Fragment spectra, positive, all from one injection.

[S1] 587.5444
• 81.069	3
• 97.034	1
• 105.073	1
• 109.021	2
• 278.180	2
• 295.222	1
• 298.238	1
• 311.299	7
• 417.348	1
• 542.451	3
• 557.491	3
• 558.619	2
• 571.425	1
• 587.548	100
Tentative composition C36H72N2NaO2+. This ion alone may not settle the call. RT 177 s.

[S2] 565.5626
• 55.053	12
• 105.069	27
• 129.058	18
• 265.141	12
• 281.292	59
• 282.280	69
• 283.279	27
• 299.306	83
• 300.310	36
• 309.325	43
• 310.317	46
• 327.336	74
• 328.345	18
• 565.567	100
[M+H]+ of C36H72N2O2; a weak lead is N-[2-(hexadecanoylamino)ethyl]octadecanamide, CCCCCCCCCCCCCCCCCC(=O)NCCNC(=O)CCCCCCCCCCCCCCC or something close to it. A better scan would help confirm this. Confidence 0.69. RT 177 s.
Candidates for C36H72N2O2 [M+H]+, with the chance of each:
N-[2-(hexadecanoylamino)ethyl]octadecanamide, CCCCCCCCCCCCCCCCCC(=O)NCCNC(=O)CCCCCCCCCCCCCCC: 69%
other: 31%
Annotated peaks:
55.053: C4H7+
105.069: C8H9+
281.292: C18H37N2+
282.280: C18H36NO+
299.306: C18H39N2O+
309.325: C20H41N2+
327.336: C20H43N2O+
565.567: C36H73N2O2+ (precursor)

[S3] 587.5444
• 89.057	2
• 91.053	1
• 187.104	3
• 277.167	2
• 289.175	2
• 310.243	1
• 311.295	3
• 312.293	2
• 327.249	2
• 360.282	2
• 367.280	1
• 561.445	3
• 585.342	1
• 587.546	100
Ion formula C36H72N2NaO2+; adduct and structure open. This ion alone may not settle the call. RT 179 s.

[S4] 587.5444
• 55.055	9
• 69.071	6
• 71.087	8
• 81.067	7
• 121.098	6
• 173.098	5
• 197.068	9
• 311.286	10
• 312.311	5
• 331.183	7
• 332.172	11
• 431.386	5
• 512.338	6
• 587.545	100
Tentative composition C36H72N2NaO2+. This ion alone may not settle the call. RT 179 s.

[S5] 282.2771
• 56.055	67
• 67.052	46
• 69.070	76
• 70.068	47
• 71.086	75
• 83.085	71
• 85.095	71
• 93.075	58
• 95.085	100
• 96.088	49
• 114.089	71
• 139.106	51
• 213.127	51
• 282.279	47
Tentative composition C18H36NO+. RT 181 s.

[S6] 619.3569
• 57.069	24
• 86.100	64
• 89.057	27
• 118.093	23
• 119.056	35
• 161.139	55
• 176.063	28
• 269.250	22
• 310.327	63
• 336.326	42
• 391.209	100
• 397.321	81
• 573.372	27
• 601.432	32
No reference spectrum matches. No confident formula. Fragments with one fitting formula: 161.139 C6H17N4O+, 57.069 C4H9+. RT 186 s.

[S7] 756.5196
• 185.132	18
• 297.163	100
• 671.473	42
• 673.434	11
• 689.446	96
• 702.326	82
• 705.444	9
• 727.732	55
Tentative composition C41H74NO11+. A better scan would help confirm this. RT 187 s.

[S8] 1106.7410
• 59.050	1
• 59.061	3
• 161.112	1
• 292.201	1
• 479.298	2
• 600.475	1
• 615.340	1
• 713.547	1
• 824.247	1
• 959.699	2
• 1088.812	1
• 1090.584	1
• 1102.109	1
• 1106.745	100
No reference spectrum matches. No confident formula. Fragments with one fitting formula: 59.061 C2H7N2+, 59.050 C3H7O+. RT 192 s.

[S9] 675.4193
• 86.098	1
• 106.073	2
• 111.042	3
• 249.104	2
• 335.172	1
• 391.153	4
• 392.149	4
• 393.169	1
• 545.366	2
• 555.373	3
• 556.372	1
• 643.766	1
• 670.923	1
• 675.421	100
Tentative composition C40H60NaO7+. A better scan would help confirm this. RT 196 s.

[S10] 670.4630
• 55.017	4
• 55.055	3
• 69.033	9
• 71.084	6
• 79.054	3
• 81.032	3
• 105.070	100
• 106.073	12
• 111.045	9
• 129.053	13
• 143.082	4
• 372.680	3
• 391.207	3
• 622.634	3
C40H64NO7+; most likely C40H60O7 as [M+NH4]+. No structure assigned. A better scan would help confirm this. Confidence 0.71. RT 196 s.
Candidates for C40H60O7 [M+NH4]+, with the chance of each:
CCCCCCCCCCCCCCCCCC(=O)OCC(O)C1OC(c2ccc(C)cc2)OC2COC(c3ccc(C)cc3)OC21: 35%
other: 65%
Annotated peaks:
55.017: C3H3O+
69.033: C4H5O+
71.084: C5H11+
105.070: C8H9+
111.045: C6H7O2+
129.053: C6H9O3+

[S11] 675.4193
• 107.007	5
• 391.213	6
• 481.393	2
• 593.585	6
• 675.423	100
Tentative composition C40H60NaO7+. A better scan would help confirm this. RT 198 s.

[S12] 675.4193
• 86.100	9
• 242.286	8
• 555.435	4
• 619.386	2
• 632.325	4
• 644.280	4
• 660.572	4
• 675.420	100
Tentative composition C40H60NaO7+. A better scan would help confirm this. RT 198 s.

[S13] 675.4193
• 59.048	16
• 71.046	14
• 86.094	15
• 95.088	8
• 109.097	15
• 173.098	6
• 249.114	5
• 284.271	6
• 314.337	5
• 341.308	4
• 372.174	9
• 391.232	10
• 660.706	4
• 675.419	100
Tentative composition C40H60NaO7+. A better scan would help confirm this. RT 198 s.

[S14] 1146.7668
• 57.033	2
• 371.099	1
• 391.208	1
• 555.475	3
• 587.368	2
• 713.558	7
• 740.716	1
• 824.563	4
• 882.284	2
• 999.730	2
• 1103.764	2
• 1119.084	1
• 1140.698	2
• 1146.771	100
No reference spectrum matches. No confident formula. Mass differences fit HNCO to 1103.764. Fragments with one fitting formula: 57.033 C3H5O+. RT 198 s.

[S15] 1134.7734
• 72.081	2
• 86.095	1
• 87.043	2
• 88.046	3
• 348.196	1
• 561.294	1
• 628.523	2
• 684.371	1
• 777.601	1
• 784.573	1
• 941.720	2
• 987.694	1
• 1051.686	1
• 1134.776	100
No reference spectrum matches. No confident formula. Fragments with one fitting formula: 87.043 C4H7O2+, 86.095 C5H12N+, 72.081 C4H10N+. RT 200 s.

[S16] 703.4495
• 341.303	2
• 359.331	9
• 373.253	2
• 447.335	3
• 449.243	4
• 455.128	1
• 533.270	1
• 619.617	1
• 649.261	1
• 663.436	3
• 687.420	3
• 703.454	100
C42H64NaO7+; most likely C42H64O7 as [M+Na]+. No structure assigned. A better scan would help confirm this. Confidence 0.78. RT 200 s.
Candidates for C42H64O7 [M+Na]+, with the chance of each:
CCCCCCCCCCCCCCCCCC(=O)OCC(O)C1OC(c2ccc(C)c(C)c2)OC2COC(c3ccc(C)c(C)c3)OC21: 35%
other: 65%
Annotated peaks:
341.303: C21H41O3+
359.331: C25H43O+
687.420: C41H60NaO7+ (loss of CH4)
703.454: C42H64NaO7+ (precursor)

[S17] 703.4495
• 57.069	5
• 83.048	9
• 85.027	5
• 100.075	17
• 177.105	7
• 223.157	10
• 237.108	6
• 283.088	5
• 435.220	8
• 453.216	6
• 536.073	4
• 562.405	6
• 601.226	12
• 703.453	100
Tentative composition C42H64NaO7+. A better scan would help confirm this. RT 201 s.

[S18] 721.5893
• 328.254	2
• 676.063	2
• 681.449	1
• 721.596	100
Tentative composition C51H77O2+. A better scan would help confirm this. RT 205 s.

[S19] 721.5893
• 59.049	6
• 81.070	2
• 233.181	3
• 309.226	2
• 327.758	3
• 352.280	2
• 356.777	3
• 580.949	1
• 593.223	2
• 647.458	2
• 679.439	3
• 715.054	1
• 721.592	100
Tentative composition C51H77O2+. A better scan would help confirm this. RT 205 s.

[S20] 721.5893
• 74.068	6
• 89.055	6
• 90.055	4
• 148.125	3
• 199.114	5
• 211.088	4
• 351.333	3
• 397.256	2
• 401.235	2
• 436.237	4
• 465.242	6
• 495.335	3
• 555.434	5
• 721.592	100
Tentative composition C51H77O2+. A better scan would help confirm this. RT 205 s.

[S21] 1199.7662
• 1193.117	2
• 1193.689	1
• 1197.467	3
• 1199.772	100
Tentative composition C73H108NaO12+. A better scan would help confirm this. RT 206 s.

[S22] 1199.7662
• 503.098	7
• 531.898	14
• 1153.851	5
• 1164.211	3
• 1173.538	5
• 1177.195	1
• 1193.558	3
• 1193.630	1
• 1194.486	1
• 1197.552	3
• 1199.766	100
Tentative composition C73H108NaO12+. A better scan would help confirm this. RT 206 s.

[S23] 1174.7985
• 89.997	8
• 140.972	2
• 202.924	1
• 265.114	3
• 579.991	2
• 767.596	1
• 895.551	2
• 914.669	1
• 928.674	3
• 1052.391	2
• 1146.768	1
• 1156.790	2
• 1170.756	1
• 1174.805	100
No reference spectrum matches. No confident formula. Mass differences fit H2O to 1156.790, C2H4 to 1146.768. RT 207 s.

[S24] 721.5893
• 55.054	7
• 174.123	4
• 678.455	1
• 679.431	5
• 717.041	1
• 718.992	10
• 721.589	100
Tentative composition C51H77O2+. A better scan would help confirm this. RT 207 s.

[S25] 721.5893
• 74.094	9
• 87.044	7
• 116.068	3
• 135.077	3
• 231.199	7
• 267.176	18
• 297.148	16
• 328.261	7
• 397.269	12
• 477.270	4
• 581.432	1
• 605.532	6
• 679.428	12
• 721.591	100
Tentative composition C51H77O2+. A better scan would help confirm this. RT 207 s.

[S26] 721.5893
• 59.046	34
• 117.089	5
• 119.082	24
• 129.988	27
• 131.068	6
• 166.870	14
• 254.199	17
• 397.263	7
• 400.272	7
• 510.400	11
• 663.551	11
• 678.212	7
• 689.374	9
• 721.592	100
Tentative composition C51H77O2+. A better scan would help confirm this. Much of the strong signal is not assigned to this ion. RT 207 s.

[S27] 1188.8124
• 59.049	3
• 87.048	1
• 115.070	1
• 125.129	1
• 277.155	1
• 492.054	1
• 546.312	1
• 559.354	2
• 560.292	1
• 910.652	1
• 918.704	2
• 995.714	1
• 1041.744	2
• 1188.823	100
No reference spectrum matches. No confident formula. Fragments with one fitting formula: 59.049 C3H7O+. RT 212 s.

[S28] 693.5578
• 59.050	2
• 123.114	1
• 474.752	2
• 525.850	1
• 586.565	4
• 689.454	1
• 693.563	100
C40H78NaO7+; most likely C40H78O7 as [M+Na]+. No structure assigned. A better scan would help confirm this. Confidence 0.74. RT 212 s.
Annotated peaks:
59.050: C3H7O+
693.563: C40H78NaO7+ (precursor)

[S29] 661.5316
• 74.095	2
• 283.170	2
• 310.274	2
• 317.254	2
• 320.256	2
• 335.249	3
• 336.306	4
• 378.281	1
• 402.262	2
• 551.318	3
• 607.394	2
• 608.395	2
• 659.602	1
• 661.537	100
Tentative composition C39H74NaO6+. A better scan would help confirm this. RT 219 s.

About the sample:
Organism or sample type: Antarctic bacteria
MS platform: Agilent QTOF
Study: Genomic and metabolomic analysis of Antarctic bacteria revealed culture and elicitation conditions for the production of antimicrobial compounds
Keywords: Metabolome, Antarctic, Bacteria
